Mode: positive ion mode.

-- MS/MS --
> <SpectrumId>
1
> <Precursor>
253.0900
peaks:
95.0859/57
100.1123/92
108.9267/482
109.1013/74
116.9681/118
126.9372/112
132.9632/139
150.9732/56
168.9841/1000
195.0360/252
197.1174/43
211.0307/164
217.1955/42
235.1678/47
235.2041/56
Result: Fragments with one fitting formula: 109.1013 C8H13+, 95.0859 C7H11+. It comes off at 35.5 min.

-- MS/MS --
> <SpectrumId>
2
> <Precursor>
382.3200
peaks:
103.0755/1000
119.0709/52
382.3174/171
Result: Fragments with one fitting formula: 119.0709 C5H11O3+, 103.0755 C5H11O2+. It comes off at 35.6 min.

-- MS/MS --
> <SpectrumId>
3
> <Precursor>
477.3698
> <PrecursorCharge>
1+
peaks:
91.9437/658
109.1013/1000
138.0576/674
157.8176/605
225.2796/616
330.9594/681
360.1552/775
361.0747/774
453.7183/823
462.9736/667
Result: Tentative composition C28H49N2O4+. A better scan would help confirm this. Much of the strong signal is not assigned to this ion. It comes off at 35.7 min.

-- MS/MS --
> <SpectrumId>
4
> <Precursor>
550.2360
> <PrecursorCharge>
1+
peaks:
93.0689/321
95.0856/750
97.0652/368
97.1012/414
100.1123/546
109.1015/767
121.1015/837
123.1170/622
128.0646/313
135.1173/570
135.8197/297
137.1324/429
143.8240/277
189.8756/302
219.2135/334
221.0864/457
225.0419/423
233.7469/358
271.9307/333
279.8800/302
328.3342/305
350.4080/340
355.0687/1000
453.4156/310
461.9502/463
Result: Likely siloxane background ion. A better scan would help confirm this. It comes off at 36.0 min.

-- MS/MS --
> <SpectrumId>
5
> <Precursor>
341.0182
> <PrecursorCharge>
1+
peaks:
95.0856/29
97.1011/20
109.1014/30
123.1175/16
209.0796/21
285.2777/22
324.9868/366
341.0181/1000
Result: Candidate ion formulas, none certain: C14H14ClN2O2S2+ 0.90. The first would be C14H13ClN2O2S2 as [M+H]+. Assuming C14H14ClN2O2S2+: peaks explained: 324.9868 C13H10ClN2O2S2+, 95.0856 C7H11+. It comes off at 36.1 min.

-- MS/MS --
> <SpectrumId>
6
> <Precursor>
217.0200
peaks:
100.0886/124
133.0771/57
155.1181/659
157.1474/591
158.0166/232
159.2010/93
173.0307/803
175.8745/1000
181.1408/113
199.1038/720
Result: Precursor loses CO2 to 173.0307. It comes off at 36.3 min.

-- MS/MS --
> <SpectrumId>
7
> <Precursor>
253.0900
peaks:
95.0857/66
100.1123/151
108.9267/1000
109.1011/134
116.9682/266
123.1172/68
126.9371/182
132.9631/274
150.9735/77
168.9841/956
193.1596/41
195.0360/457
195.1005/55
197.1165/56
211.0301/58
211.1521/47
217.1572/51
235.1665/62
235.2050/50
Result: Fragments with one fitting formula: 123.1172 C9H15+, 109.1011 C8H13+, 95.0857 C7H11+. It comes off at 36.5 min.

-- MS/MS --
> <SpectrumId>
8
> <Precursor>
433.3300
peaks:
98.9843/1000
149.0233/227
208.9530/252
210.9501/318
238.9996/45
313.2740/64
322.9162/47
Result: Tentative composition C27H45O4+. Much of the strong signal is not assigned to this ion. It comes off at 36.9 min.

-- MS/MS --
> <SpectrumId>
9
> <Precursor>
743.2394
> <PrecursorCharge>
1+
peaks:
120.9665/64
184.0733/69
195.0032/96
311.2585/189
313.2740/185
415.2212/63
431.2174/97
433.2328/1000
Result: Tentative composition C33H43O19+. A better scan would help confirm this. Much of the strong signal is not assigned to this ion. It comes off at 37.0 min.

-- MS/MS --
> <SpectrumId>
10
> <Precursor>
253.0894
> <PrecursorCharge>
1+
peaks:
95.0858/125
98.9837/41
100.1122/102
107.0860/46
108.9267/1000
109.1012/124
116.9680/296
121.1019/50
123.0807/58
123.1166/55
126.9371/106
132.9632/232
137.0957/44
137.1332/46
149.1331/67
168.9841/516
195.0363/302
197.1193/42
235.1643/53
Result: Fragments with one fitting formula: 149.1331 C11H17+, 123.1166 C9H15+, 123.0807 C8H11O+, 121.1019 C9H13+, 109.1012 C8H13+, 95.0858 C7H11+. It comes off at 37.7 min.

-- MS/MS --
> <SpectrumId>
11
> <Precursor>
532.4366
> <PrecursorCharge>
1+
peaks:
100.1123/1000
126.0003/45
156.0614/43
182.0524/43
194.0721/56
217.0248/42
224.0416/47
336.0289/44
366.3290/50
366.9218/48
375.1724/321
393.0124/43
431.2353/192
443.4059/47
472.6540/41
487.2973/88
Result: Tentative composition C33H58NO4+. A better scan would help confirm this. It comes off at 37.9 min.
Fragment ions: 100.1123 = C6H14N+

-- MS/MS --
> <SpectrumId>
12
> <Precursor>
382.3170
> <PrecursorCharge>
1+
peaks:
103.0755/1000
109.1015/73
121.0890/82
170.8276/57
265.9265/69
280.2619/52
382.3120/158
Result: Fragments with one fitting formula: 109.1015 C8H13+, 103.0755 C5H11O2+. It comes off at 38.1 min.

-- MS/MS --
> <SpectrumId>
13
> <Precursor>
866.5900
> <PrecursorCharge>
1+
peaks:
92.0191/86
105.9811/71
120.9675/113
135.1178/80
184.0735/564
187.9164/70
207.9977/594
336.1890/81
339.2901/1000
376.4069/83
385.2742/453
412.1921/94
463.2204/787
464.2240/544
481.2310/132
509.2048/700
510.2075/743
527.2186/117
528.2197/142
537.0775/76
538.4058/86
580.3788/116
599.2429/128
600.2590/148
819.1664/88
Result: Tentatively the lipid PS 42:5 (C48H84NO10P, [M+H]+). It comes off at 38.3 min.
Fragment ions: 135.1178 = C10H15+; 184.0735 = C5H15NO4P+; 339.2901 = C21H39O3+; 385.2742 = C25H37O3+; 412.1921 = C27H26NO3+; 580.3788 = C32H55NO6P+

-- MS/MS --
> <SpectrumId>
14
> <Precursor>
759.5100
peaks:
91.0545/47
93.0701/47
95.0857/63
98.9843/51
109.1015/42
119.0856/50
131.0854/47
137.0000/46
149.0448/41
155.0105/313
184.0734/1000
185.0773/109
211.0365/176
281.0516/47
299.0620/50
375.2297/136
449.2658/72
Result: Fragments with one fitting formula: 119.0856 C9H11+, 95.0857 C7H11+. It comes off at 38.5 min.

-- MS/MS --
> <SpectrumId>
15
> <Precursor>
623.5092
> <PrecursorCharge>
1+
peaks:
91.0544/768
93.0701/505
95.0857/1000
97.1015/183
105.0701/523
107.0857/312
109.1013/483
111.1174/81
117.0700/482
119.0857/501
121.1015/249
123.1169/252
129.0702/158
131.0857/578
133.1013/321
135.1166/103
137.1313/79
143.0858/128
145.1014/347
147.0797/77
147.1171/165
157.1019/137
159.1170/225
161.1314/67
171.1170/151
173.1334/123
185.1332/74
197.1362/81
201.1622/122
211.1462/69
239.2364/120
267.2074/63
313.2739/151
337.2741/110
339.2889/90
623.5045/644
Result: Fragments with one fitting formula: 173.1334 C13H17+, 171.1170 C13H15+, 159.1170 C12H15+, 157.1019 C12H13+, 147.1171 C11H15+, 145.1014 C11H13+, 143.0858 C11H11+, 135.1166 C10H15+, 133.1013 C10H13+, 131.0857 C10H11+, 129.0702 C10H9+, 123.1169 C9H15+, 121.1015 C9H13+, 119.0857 C9H11+, 117.0700 C9H9+, 111.1174 C8H15+, 109.1013 C8H13+, 107.0857 C8H11+, 105.0701 C8H9+, 97.1015 C7H13+, 95.0857 C7H11+, 93.0701 C7H9+, 91.0544 C7H7+. Candidate ion formulas, none certain: C34H71O9+ 0.38. It comes off at 38.5 min.

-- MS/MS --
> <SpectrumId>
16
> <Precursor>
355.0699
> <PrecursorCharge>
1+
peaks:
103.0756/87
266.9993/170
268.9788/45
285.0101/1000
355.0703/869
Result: Likely siloxane background ion. It comes off at 39.1 min.

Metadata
Species: Mus musculus
Instrument: LTQ Orbitrap Velos
Time: 4 days
Material: lung
Method: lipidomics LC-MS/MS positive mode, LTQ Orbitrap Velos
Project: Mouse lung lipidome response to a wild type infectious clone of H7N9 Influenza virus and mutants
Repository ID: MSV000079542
